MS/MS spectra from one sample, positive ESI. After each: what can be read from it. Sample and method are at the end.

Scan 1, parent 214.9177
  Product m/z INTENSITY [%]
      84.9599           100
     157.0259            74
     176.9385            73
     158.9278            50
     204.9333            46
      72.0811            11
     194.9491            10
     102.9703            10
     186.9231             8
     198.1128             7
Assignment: Likely inorganic or metal-containing ion. RT 0.1 min.

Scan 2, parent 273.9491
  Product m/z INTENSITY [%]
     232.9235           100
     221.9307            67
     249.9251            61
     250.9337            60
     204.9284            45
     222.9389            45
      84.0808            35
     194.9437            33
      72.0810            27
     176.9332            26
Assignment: Likely inorganic or metal-containing ion. RT 0.2 min.

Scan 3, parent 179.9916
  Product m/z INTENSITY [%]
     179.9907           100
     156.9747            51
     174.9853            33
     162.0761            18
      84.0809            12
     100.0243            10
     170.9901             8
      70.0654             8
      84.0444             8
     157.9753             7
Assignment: Losses from the precursor: HPO3 to 100.0243. RT 0.2 min.

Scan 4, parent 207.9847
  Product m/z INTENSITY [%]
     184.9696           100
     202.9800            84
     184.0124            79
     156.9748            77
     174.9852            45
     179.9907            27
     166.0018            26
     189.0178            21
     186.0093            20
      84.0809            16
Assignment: Likely inorganic or metal-containing ion. A better scan would help confirm this. RT 0.2 min.

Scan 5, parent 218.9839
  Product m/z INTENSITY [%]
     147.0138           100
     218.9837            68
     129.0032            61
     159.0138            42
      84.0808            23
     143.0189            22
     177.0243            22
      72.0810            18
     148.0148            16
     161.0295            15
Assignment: Best ion formula, uncertain: C7H4N2NaO3S+. This spectrum alone may not be enough to confirm it. Much of the strong signal is not assigned to this ion. RT 0.3 min.

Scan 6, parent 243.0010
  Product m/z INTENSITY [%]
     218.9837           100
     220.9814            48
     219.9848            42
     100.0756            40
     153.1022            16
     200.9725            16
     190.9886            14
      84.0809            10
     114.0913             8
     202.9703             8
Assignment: Likely inorganic or metal-containing ion. RT 0.3 min.

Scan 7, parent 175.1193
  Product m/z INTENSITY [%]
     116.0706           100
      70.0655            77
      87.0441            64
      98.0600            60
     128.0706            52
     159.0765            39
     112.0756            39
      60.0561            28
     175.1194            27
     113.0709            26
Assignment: [M+H]+ of C6H14N4O2, probably Arginine, NC(N)=NCCCC(N)C(=O)O. RT 0.3 min.
Chance of each structure for C6H14N4O2 [M+H]+: 78% Arginine, NC(N)=NCCCC(N)C(=O)O | 22% not listed
Peaks: m/z 175.1194 precursor | m/z 116.0706 C5H10NO2+ (*CCCC(N)C(=O)O) | m/z 113.0709 C5H9N2O+ (CH6N2O lost) | m/z 98.0600 C5H8NO+ (CH7N3O lost) | m/z 87.0441 C4H7O2+ (C2H8N4 lost) | m/z 70.0655 C4H8N+

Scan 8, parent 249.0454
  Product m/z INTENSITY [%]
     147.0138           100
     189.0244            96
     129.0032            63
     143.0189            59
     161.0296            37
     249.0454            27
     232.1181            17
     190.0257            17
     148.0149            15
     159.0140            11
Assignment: Losses from the precursor: C2H4O2 to 189.0244. RT 0.3 min.

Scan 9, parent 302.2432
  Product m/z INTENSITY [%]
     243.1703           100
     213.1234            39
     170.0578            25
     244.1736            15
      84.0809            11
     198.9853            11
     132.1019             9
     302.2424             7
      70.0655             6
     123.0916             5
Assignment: Losses from the precursor: C3H9N to 243.1703. By mass alone: 84.0809 C5H10N+, 70.0655 C4H8N+. RT 0.3 min.

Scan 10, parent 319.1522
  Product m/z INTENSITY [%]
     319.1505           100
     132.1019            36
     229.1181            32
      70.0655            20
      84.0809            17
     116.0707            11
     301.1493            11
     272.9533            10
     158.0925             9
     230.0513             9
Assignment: By mass alone: 116.0707 C5H10NO2+, 84.0809 C5H10N+, 70.0655 C4H8N+. Commonly read as 84.0809 (lysine or pipecolate immonium), 70.0655 (proline immonium), though other structures fit. Candidate ion formulas, none certain: C12H24N4O4P+ (77% of fragment height). RT 0.3 min.

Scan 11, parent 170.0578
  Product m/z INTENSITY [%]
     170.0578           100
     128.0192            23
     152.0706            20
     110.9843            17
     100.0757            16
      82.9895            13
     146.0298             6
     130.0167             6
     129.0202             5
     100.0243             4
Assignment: Best ion formula, uncertain: C9H9NNaO+. Possibly formed in the source. RT 0.3 min.

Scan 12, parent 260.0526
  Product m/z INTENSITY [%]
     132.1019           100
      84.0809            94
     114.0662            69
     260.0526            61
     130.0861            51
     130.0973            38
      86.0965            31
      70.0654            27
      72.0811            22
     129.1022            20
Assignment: Best ion formula, uncertain: C6H15NO8P+. This spectrum alone may not be enough to confirm it. RT 0.3 min.
Chance of each structure for C6H14NO8P [M+H]+: 39% glycero-3-phosphoserine, NC(COP(=O)(O)OCC(O)CO)C(=O)O | 61% not listed
Peaks: m/z 260.0526 precursor | m/z 130.0861 C6H12NO2+ | m/z 86.0965 C5H12N+ | m/z 84.0809 C5H10N+ | m/z 72.0811 C4H10N+ | m/z 70.0654 C4H8N+

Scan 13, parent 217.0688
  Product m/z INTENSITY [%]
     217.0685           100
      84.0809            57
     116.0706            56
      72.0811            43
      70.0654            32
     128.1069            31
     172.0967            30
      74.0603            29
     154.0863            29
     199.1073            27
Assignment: By mass alone: 74.0603 C3H8NO+, 70.0654 C4H8N+. Commonly read as 70.0654 (proline immonium), though other structures fit. RT 0.3 min.

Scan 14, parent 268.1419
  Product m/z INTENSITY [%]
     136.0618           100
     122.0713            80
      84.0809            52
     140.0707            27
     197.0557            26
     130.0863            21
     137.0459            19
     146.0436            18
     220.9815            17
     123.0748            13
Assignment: Best ion formula, uncertain: C11H18N5O3+. A better scan would help confirm this. RT 0.3 min.
Peaks: m/z 140.0707 C7H10NO2+ | m/z 137.0459 C5H5N4O+ | m/z 136.0618 C5H6N5+ | m/z 130.0863 C6H12NO2+ | m/z 122.0713 C6H8N3+ | m/z 84.0809 C5H10N+

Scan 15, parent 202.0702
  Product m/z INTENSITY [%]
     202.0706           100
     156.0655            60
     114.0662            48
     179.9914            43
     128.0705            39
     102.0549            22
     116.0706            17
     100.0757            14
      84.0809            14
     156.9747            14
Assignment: Likely formula C8H11NO5 ([M+H]+, ion C8H12NO5+). RT 0.3 min.
Peaks: m/z 202.0706 precursor | m/z 156.0655 C7H10NO3+ (CH2O2 lost) | m/z 128.0705 C6H10NO2+ (C2H2O3 lost) | m/z 116.0706 C5H10NO2+ (C3H2O3 lost) | m/z 102.0549 C4H8NO2+ | m/z 100.0757 C5H10NO+ | m/z 84.0809 C5H10N+

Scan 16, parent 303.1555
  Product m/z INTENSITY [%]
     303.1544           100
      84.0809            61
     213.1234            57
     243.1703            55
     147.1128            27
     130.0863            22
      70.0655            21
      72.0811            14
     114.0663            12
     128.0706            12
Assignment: Candidate ion formulas, none certain: C13H23N2O6+ (84% of fragment height). The first would be C13H22N2O6 as [M+H]+. Under C13H23N2O6+: fragment formulas: 213.1234 C10H17N2O3+, 147.1128 C6H15N2O2+, 130.0863 C6H12NO2+, 128.0706 C6H10NO2+, 84.0809 C5H10N+, 72.0811 C4H10N+, 70.0655 C4H8N+. RT 0.3 min.

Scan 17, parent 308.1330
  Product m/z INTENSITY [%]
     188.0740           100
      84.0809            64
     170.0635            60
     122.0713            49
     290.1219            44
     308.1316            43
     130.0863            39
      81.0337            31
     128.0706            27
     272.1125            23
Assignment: Likely formula C12H21NO8 ([M+H]+, ion C12H22NO8+). A better scan would help confirm this. RT 0.3 min.
Peaks: m/z 308.1316 precursor | m/z 290.1219 C12H20NO7+ (H2O lost) | m/z 272.1125 C12H18NO6+ (2 H2O lost) | m/z 130.0863 C6H12NO2+ | m/z 128.0706 C6H10NO2+ | m/z 84.0809 C5H10N+ | m/z 81.0337 C5H5O+

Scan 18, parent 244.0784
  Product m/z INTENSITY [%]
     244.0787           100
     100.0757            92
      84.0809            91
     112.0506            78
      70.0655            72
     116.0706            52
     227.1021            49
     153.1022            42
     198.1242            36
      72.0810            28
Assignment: Likely formula C8H15NO6 ([M+Na]+, ion C8H15NNaO6+). A better scan would help confirm this. RT 0.3 min.
Chance of each structure for C8H15NO6 [M+Na]+: 43% N-acetylglucosamine, CC(=O)NC1C(O)OC(CO)C(O)C1O | 7% N-Acetyl-D-Mannosamine, CC(=O)NC(C=O)C(O)C(O)C(O)CO | 6% CN(C=O)C1C(O)OC(CO)C(O)C1O | 44% not listed
Peaks: m/z 244.0787 precursor | m/z 116.0706 C5H10NO2+ | m/z 100.0757 C5H10NO+ | m/z 84.0809 C5H10N+ | m/z 72.0810 C4H10N+ | m/z 70.0655 C4H8N+

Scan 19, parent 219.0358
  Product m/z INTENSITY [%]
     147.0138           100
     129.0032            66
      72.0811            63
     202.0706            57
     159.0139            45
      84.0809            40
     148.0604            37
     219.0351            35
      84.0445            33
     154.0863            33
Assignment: Losses from the precursor: C2H4O2 to 159.0139. By mass alone: 84.0445 C4H6NO+. Commonly read as 84.0445 (glutamate or glutamine fragment), though other structures fit. RT 0.3 min.

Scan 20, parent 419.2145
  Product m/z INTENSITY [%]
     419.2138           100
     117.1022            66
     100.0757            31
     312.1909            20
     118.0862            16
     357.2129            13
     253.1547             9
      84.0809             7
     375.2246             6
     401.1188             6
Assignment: Best ion formula, uncertain: C17H31N4O8+. RT 0.3 min.
Peaks: m/z 419.2138 precursor | m/z 375.2246 C16H31N4O6+ (CO2 lost) | m/z 357.2129 C16H29N4O5+ (CH2O3 lost) | m/z 312.1909 C15H26N3O4+ | m/z 253.1547 C13H21N2O3+ | m/z 118.0862 C5H12NO2+ | m/z 117.1022 C5H13N2O+ | m/z 100.0757 C5H10NO+ | m/z 84.0809 C5H10N+

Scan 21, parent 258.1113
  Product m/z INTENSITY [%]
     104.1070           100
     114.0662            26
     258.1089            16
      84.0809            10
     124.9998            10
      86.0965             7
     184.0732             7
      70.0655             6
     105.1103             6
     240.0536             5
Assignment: Best ion formula, uncertain: C8H21NO6P+. A better scan would help confirm this. RT 0.3 min.
Peaks: m/z 258.1089 precursor | m/z 184.0732 C5H15NO4P+ (C3H6O2 lost) | m/z 124.9998 C2H6O4P+ | m/z 104.1070 C5H14NO+ | m/z 86.0965 C5H12N+ | m/z 84.0809 C5H10N+ | m/z 70.0655 C4H8N+

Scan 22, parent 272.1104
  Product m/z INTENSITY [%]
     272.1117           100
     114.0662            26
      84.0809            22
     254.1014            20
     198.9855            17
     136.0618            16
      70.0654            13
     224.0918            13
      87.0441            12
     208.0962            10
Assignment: Composition C10H19NNaO6+; not identified further. Another ion of the same compound would help confirm this. RT 0.3 min.
Peaks: m/z 272.1117 precursor | m/z 254.1014 C10H17NNaO5+ (H2O lost) | m/z 87.0441 C4H7O2+ | m/z 84.0809 C5H10N+ | m/z 70.0654 C4H8N+

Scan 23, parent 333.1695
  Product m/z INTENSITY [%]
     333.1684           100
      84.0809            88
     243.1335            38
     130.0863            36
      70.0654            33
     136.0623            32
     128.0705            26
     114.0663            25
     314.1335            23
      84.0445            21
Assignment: By mass alone: 84.0809 C5H10N+, 84.0445 C4H6NO+, 70.0654 C4H8N+. Commonly read as 84.0809 (lysine or pipecolate immonium), 84.0445 (glutamate or glutamine fragment), 70.0654 (proline immonium), though other structures fit. RT 0.3 min.

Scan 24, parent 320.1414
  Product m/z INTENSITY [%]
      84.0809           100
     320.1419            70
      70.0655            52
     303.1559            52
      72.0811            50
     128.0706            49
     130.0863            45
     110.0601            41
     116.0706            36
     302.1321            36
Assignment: Losses from the precursor: H2O to 302.1321. By mass alone: 116.0706 C5H10NO2+, 84.0809 C5H10N+, 72.0811 C4H10N+, 70.0655 C4H8N+. Commonly read as 84.0809 (lysine or pipecolate immonium), 70.0655 (proline immonium), though other structures fit. RT 0.3 min.

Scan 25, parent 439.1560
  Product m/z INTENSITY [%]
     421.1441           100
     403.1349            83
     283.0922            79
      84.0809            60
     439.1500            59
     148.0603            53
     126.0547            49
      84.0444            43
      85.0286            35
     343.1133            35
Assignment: Losses from the precursor: H2O to 421.1441, 2 H2O to 403.1349. Candidate ion formulas, none certain: C16H27N2O12+ (89% of fragment height). The first would be C16H26N2O12 as [M+H]+. Under C16H27N2O12+: peaks explained: 421.1441 C16H25N2O11+, 403.1349 C16H23N2O10+, 343.1133 C14H19N2O8+, 148.0603 C5H10NO4+, 126.0547 C6H8NO2+, 85.0286 C4H5O2+, 84.0809 C5H10N+, 84.0444 C4H6NO+. RT 0.3 min.

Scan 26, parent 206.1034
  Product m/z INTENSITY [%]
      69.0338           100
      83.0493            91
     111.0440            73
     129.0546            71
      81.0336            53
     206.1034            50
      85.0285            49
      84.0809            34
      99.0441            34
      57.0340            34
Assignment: Likely formula C8H15NO5 ([M+H]+, ion C8H16NO5+). A better scan would help confirm this. RT 0.3 min.
Chance of each structure for C8H15NO5 [M+H]+: 5% 1-Deoxy-N-acetylglucosamine, CC(=O)NC1COC(CO)C(O)C1O | 4% 2-(Acetylamino)-2,6-Dideoxy-Alpha-Galactopyranose, CC(=O)NC1C(O)OC(C)C(O)C1O | 4% 4-acetamido-4,6-dideoxy-galactose, CC(=O)NC1C(C)OC(O)C(O)C1O | 87% not listed
Peaks: m/z 206.1034 precursor | m/z 129.0546 C6H9O3+ (C2H7NO2 lost) | m/z 111.0440 C6H7O2+ (C2H9NO3 lost) | m/z 99.0441 C5H7O2+ | m/z 85.0285 C4H5O2+ | m/z 84.0809 C5H10N+ | m/z 83.0493 C5H7O+ | m/z 81.0336 C5H5O+ | m/z 69.0338 C4H5O+ | m/z 57.0340 C3H5O+

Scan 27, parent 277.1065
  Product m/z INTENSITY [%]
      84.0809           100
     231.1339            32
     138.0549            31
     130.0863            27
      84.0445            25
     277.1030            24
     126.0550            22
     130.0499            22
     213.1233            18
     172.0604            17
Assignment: By mass alone: 130.0499 C5H8NO3+, 84.0809 C5H10N+, 84.0445 C4H6NO+. Commonly read as 84.0809 (lysine or pipecolate immonium), 84.0445 (glutamate or glutamine fragment), though other structures fit. RT 0.3 min.

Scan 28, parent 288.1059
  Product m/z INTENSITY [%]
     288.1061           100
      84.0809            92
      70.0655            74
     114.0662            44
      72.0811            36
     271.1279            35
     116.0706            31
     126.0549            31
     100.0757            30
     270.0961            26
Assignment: Likely formula C10H19NO7 ([M+Na]+, ion C10H19NNaO7+). Another ion of the same compound would help confirm this. RT 0.3 min.
Peaks: m/z 288.1061 precursor | m/z 270.0961 C10H17NNaO6+ (H2O lost) | m/z 126.0549 C6H8NO2+ | m/z 116.0706 C5H10NO2+ | m/z 100.0757 C5H10NO+ | m/z 84.0809 C5H10N+ | m/z 72.0811 C4H10N+ | m/z 70.0655 C4H8N+

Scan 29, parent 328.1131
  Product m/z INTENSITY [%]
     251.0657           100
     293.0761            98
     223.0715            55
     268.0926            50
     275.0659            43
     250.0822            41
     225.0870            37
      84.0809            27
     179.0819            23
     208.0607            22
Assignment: Likely metal adduct ion. RT 0.4 min.

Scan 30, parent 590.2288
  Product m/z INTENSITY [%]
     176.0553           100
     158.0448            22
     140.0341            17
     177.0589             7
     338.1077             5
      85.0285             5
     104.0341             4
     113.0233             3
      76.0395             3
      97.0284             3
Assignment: By mass alone: 140.0341 C6H6NO3+, 85.0285 C4H5O2+. RT 0.4 min.

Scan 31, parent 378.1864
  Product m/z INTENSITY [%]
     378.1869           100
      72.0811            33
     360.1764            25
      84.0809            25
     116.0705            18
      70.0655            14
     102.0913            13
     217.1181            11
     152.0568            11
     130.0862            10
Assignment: Losses from the precursor: H2O to 360.1764. By mass alone: 116.0705 C5H10NO2+, 84.0809 C5H10N+, 72.0811 C4H10N+, 70.0655 C4H8N+. Commonly read as 84.0809 (lysine or pipecolate immonium), 70.0655 (proline immonium), though other structures fit. Candidate ion formulas, none certain: C15H28N3O8+ (83% of fragment height). RT 0.4 min.

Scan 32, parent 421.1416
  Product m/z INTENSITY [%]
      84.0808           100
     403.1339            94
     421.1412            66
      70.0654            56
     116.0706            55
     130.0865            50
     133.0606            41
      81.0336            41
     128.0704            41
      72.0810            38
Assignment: Candidate ion formulas, none certain: C14H26N2NaO11+ (92% of fragment height); C20H25N2O6S+ (87% of fragment height). The first would be C14H26N2O11 as [M+Na]+. Under C14H26N2NaO11+: peaks explained: 403.1339 C14H24N2NaO10+, 133.0606 C4H9N2O3+, 130.0865 C6H12NO2+, 128.0704 C6H10NO2+, 116.0706 C5H10NO2+, 84.0808 C5H10N+, 81.0336 C5H5O+, 72.0810 C4H10N+, 70.0654 C4H8N+. RT 0.4 min.

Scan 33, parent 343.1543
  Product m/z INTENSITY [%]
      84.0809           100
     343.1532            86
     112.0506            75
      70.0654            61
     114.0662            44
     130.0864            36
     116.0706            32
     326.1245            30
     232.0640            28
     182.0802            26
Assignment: By mass alone: 116.0706 C5H10NO2+, 84.0809 C5H10N+, 70.0654 C4H8N+. Commonly read as 84.0809 (lysine or pipecolate immonium), 70.0654 (proline immonium), though other structures fit. RT 0.4 min.

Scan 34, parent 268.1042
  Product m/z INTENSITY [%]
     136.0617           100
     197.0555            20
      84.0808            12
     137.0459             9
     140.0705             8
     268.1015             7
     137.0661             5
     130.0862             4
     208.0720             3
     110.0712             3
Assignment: [M+H]+ of C10H13N5O4, probably Adenosine, Nc1ncnc2c1ncn2C1OC(CO)C(O)C1O. RT 0.4 min.
Chance of each structure for C10H13N5O4 [M+H]+: 72% Adenosine, Nc1ncnc2c1ncn2C1OC(CO)C(O)C1O | 28% not listed
Peaks: m/z 268.1015 precursor | m/z 197.0555 C8H9N2O4+ (C2H5N3 lost) | m/z 140.0705 C7H10NO2+ | m/z 137.0459 C5H5N4O+ | m/z 136.0617 C5H6N5+ protonated adenine | m/z 130.0862 C6H12NO2+ | m/z 84.0808 C5H10N+

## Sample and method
Organism or sample type: Mus musculus
Mass spectrometer: Q Exactive
Study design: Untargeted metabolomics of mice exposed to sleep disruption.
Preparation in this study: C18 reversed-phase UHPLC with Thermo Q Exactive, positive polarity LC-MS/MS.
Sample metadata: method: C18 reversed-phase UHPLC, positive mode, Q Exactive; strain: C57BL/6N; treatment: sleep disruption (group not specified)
Data set: ONR MouseStudy
